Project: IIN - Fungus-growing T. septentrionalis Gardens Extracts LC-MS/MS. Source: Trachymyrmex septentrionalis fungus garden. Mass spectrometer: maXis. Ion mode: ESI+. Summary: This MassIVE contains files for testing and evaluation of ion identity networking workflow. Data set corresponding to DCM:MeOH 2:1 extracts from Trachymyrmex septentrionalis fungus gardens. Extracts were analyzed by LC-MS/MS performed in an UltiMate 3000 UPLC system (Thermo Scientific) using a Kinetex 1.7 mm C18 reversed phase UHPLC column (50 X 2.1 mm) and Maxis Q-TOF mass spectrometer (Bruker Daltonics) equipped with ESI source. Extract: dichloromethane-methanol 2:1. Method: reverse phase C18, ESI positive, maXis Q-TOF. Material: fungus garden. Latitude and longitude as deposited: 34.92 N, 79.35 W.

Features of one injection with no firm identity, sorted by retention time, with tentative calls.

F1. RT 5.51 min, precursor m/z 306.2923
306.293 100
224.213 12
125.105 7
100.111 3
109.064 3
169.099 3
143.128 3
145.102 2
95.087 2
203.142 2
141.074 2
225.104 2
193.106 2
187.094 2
Ion formula probably C19H36N3+. A better scan would help confirm this.

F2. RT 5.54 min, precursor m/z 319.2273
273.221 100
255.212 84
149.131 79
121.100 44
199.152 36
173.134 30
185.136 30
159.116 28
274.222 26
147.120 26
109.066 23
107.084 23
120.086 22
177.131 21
C20H31O3+; most likely C20H30O3 as [M+H]+. No structure assigned. Some main peaks are unassigned, so the spectrum may be mixed.

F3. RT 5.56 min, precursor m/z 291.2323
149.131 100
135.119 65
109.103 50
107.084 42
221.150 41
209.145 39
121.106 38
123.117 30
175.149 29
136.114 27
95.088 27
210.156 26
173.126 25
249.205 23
The ion is C19H31O2+. Some main peaks are unassigned, so the spectrum may be mixed.

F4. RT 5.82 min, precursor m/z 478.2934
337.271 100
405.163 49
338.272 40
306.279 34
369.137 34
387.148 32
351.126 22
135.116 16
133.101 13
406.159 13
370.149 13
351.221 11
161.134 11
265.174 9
Ion formula probably C23H45NO7P+. Class: Glycerophospholipids. (p = 0.57)

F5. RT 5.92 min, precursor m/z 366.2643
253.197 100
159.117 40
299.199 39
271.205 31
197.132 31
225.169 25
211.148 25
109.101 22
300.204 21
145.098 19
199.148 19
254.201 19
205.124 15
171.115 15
Ion formula probably C21H36NO4+. (p = 0.80)

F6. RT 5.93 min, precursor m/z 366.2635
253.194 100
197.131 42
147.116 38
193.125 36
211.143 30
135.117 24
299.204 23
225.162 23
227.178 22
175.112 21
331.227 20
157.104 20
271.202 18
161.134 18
Ion formula probably C21H36NO4+. Some main peaks are unassigned, so the spectrum may be mixed.

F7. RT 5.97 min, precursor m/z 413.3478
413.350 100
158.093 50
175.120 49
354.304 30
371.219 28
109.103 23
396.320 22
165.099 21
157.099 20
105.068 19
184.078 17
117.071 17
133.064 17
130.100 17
Ion formula probably C22H45N4O3+.

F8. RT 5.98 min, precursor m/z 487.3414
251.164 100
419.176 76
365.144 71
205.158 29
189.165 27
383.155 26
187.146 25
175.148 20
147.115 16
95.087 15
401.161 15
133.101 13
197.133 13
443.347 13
The ion is C30H47O5+. Some main peaks are unassigned, so the spectrum may be mixed.

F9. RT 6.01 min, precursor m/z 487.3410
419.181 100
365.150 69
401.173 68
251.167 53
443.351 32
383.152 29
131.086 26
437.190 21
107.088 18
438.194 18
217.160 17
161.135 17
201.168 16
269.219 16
Ion formula probably C30H47O5+. Some main peaks are unassigned, so the spectrum may be mixed.

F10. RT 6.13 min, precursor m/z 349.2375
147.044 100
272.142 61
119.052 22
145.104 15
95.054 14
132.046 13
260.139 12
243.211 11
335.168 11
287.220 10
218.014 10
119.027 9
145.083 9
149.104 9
Ion formula probably C21H33O4+. Some main peaks are unassigned, so the spectrum may be mixed.

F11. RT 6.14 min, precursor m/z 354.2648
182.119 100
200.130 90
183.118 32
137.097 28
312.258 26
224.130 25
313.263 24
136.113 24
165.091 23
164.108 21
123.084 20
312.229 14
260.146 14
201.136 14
Ion formula probably C20H36NO4+.

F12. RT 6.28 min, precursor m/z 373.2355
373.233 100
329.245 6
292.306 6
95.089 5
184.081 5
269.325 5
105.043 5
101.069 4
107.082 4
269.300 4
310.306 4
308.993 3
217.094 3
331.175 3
Ion formula probably C21H34NaO4+. This ion alone may not settle the call.

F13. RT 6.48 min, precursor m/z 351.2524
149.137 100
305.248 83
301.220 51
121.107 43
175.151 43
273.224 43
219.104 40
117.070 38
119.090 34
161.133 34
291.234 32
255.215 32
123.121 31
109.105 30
C21H35O4+; most likely C21H34O4 as [M+H]+. No structure assigned. Some main peaks are unassigned, so the spectrum may be mixed.

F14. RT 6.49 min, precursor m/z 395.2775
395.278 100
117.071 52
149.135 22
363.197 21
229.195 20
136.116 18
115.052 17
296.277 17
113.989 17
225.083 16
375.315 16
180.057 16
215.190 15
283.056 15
Fragments with one fitting formula: 117.071 C9H9+.

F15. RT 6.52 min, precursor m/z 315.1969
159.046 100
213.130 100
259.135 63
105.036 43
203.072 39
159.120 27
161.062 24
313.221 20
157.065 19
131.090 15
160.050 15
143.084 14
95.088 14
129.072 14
Neutral losses: C4H8 to 259.135.

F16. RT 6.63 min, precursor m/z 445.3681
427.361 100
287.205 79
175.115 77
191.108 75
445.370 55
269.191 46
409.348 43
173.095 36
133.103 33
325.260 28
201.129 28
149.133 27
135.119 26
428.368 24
Ion formula probably C29H49O3+. A better scan would help confirm this.

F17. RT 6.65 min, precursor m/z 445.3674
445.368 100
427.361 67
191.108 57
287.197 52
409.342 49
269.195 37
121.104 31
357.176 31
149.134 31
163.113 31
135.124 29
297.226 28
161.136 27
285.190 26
Ion formula probably C29H49O3+. A better scan would help confirm this. Some main peaks are unassigned, so the spectrum may be mixed.

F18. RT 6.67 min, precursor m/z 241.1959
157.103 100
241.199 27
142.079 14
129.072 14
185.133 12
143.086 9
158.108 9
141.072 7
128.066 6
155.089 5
Ion formula probably C18H25+. May be an in-source fragment. Some main peaks are unassigned, so the spectrum may be mixed.

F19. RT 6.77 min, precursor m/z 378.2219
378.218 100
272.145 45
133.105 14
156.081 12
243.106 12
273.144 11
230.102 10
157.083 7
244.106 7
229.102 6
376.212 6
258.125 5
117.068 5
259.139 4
Fragments with one fitting formula: 156.081 C11H10N+.

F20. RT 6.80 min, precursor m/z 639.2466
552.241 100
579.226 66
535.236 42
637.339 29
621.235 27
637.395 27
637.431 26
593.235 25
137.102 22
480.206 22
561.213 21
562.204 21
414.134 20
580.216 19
C35H35N4O8+; most likely C35H34N4O8 as [M+H]+. No structure assigned. A better scan would help confirm this. (p = 0.87)

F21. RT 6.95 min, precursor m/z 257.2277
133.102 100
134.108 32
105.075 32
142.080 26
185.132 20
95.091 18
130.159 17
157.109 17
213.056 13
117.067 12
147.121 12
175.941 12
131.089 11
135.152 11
Fragments with one fitting formula: 133.102 C10H13+.

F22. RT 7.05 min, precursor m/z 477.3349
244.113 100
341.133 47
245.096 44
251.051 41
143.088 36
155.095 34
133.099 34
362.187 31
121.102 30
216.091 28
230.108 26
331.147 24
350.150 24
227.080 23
Fragments with one fitting formula: 121.102 C9H13+.

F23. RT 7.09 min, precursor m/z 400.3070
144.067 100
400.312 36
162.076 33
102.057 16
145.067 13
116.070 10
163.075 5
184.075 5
C22H42NO5+; most likely C22H41NO5 as [M+H]+. No structure assigned.

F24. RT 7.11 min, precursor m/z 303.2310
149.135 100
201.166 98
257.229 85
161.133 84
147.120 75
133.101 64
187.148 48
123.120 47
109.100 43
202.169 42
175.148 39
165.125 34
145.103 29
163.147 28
The ion is C20H31O2+. Some main peaks are unassigned, so the spectrum may be mixed.

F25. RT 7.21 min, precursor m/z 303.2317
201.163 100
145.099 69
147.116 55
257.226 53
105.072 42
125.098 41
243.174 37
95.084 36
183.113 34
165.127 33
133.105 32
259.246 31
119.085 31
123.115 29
The ion is C20H31O2+. Some main peaks are unassigned, so the spectrum may be mixed.

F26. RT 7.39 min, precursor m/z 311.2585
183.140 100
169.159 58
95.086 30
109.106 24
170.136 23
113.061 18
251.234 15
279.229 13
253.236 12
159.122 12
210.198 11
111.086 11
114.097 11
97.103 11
Ion formula probably C19H35O3+.

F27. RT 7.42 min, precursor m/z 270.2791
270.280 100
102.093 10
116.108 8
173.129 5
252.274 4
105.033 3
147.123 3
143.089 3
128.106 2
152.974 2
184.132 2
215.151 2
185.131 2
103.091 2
Ion formula probably C17H36NO+.

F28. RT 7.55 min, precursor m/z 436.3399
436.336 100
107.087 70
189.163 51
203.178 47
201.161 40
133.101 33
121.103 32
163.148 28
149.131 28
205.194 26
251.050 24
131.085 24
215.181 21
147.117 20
Fragments with one fitting formula: 163.148 C12H19+, 147.117 C11H15+, 133.101 C10H13+.

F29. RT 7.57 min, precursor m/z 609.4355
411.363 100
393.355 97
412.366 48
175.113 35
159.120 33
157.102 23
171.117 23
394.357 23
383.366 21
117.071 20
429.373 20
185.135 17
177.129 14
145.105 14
Ion formula probably C35H61O8+.
